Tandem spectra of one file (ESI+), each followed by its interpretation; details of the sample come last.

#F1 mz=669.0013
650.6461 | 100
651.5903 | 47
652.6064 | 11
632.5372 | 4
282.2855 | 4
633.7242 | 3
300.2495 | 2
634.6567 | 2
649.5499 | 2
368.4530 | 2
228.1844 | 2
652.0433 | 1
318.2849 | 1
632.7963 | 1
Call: Reads as inorganic or metal-containing ion. Observed at 18.1 min.

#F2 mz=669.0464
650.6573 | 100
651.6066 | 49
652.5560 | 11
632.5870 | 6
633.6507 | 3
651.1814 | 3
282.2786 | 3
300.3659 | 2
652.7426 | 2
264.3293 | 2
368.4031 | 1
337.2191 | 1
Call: Reads as inorganic or metal-containing ion. Observed at 18.0 min.

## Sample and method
Source: Fungi
Instrument: amaZon X
Preparation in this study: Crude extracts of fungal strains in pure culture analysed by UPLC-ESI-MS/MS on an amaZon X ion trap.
Method: UPLC-ESI-MS/MS, amaZon X
Material: crude extract of pure fungal culture
Setting: root endosphere isolate
Title: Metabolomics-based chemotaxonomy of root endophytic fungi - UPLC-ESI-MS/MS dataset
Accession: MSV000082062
